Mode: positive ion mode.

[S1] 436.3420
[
91.889, 9
99.044, 16 [C5H7O2+]
144.081, 54
145.101, 15 [C11H13+]
180.102, 100 [C10H14NO2+]
181.106, 9
215.180, 9 [C16H23+]
309.257, 25 [C23H33+]
310.260, 9
337.253, 9 [C24H33O+ (loss of C2H13NO3)]
355.263, 17 [C24H35O2+ (loss of C2H11NO2)]
373.273, 27 [C24H37O3+ (loss of C2H9NO)]
374.278, 13
436.343, 13 [C26H46NO4+ (precursor)]
]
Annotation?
Ion formula probably C26H46NO4+. (p = 0.90). Retention time: 279 s.

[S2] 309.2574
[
91.889, 10
95.086, 11 [C7H11+]
109.101, 20 [C8H13+]
127.112, 13
134.097, 19
145.101, 53 [C11H13+]
147.117, 12 [C11H15+]
149.133, 28 [C11H17+]
154.123, 56
161.132, 9 [C12H17+]
199.148, 11 [C15H19+]
201.164, 10 [C15H21+]
292.227, 10
309.258, 100 [C23H33+ (precursor)]
]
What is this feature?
Ion formula probably C23H33+. This scan alone may not settle the call. (p = 0.82). Retention time: 281 s.

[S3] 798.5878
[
91.888, 5
145.102, 7 [C11H13+]
149.133, 3
215.180, 4 [C16H23+]
309.257, 39 [C23H33+]
310.261, 8
337.253, 13 [C24H33O+]
338.257, 3
355.263, 42 [C24H35O2+]
356.267, 8
373.274, 71 [C24H37O3+]
374.277, 19
391.284, 100 [C24H39O4+]
392.288, 27
]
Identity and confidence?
[2M+NH4]+ of C24H38O4; a weak lead is 12-Ketolithocholic acid, CC(CCC(=O)O)C1CCC2C3CCC4CC(O)CCC4(C)C3CC(=O)C12C or something close to it. Likely class: Steroids and steroid derivatives. Another ion of the same compound would help confirm this. (p = 0.68). Retention time: 281 s.

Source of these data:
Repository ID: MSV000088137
